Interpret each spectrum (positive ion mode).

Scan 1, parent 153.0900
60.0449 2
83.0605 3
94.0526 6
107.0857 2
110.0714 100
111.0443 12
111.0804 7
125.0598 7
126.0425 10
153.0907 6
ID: Ion C9H13O2+, likely [M+H]+ of C9H12O2; structure open. RT 24 s.

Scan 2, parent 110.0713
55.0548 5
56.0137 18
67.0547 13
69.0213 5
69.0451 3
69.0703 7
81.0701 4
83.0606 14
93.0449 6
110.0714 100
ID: Ion C5H8N3+, likely [M+H]+ of C5H7N3; structure open. RT 20 s.

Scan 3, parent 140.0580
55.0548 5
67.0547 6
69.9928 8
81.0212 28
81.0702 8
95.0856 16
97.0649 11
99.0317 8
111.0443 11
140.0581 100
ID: By mass alone: 111.0443 C6H7O2+, 67.0547 C5H7+. RT 25 s.

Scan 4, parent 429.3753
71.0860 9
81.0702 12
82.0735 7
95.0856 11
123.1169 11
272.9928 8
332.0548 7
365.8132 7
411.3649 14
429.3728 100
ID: Composition C29H49O2+; not identified further. This scan alone may not settle the call. RT 27 s.
Peaks: 429.3728 = C29H49O2+ precursor; 123.1169 = C9H15+; 95.0856 = C7H11+; 81.0702 = C6H9+; 71.0860 = C5H11+
Ranked candidates for C29H48O2 [M+H]+: Stigmastane-3,6-dione, CCC(CCC(C)C1CCC2C3CC(=O)C4CC(=O)CCC4(C)C3CCC12C)C(C)C: 16%; CCC(CCC(C)C1CCC2C3C(=O)C=C4CC(O)CCC4(C)C3CCC12C)C(C)C: 11%; CCC(CCC(C)C1CCC2C3C(C=O)=C4CC(O)CCC4(C)C3CCC12C)C(C)C: 7%; (3beta,24R,24'R)-fucosterol epoxide, CC(CCC1(C(C)C)OC1C)C1CCC2C3CC=C4CC(O)CCC4(C)C3CCC12C: 7%; CC(C)CCCC(C)C1CCC2C3=CCC4C(C)(C=O)C(O)CCC4(C)C3CCC21C: 4%; none of these: 55%

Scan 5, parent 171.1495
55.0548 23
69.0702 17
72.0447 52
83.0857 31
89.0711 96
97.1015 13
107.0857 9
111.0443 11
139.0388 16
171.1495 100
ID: Ion C9H19N2O+, likely [M+H]+ of C9H18N2O; structure open. RT 24 s.
Peaks: 171.1495 = C9H19N2O+ precursor; 107.0857 = C8H11+ loss of CH8N2O; 97.1015 = C7H13+ loss of C2H6N2O; 89.0711 = C3H9N2O+ loss of C6H10; 83.0857 = C6H11+ loss of C3H8N2O; 72.0447 = C3H6NO+ loss of C6H13N; 69.0702 = C5H9+; 55.0548 = C4H7+
Ranked candidates for C9H18N2O [M+H]+: 3-Cyclohexyl-1,1-dimethylurea, CN(C)C(=O)NC1CCCCC1: 30%; none of these: 70%

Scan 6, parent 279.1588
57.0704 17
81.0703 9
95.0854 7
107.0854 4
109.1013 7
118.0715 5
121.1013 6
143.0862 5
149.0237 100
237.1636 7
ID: Ion C16H23O4+, likely [M+H]+ of C16H22O4; structure open. RT 19 s.
Peaks: 149.0237 = C8H5O3+; 143.0862 = C11H11+; 109.1013 = C8H13+; 107.0854 = C8H11+; 95.0854 = C7H11+; 81.0703 = C6H9+; 57.0704 = C4H9+
Ranked candidates for C16H22O4 [M+H]+: Dibutyl phthalate, CCCCOC(=O)c1ccccc1C(=O)OCCCC: 30%; Diisobutyl phthalate, CC(C)COC(=O)c1ccccc1C(=O)OCC(C)C: 8%; none of these: 62%

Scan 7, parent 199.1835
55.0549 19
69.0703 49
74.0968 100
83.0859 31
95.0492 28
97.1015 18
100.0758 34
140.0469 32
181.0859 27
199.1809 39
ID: No annotation. RT 20 s.

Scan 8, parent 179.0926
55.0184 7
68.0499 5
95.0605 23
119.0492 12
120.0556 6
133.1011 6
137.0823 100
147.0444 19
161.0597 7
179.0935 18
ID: Ion C8H11N4O+, likely [M+H]+ of C8H10N4O; structure open. This scan alone may not settle the call. RT 25 s.
Peaks: 179.0935 = C8H11N4O+ precursor; 137.0823 = C6H9N4+ loss of C2H2O; 120.0556 = C6H6N3+ loss of C2H5NO; 95.0605 = C5H7N2+ loss of C3H4N2O; 68.0499 = C4H6N+; 55.0184 = C3H3O+

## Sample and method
Species: Homo sapiens
Instrument: Q Exactive
Material: vagina
Extract: ethanol-water (9:1)
Clinical group: healthy
Method: C18 positive ESI, Q Exactive
Title: Amerindians UrbanizationGradient
Tags: feces, urine, skin, urban
MassIVE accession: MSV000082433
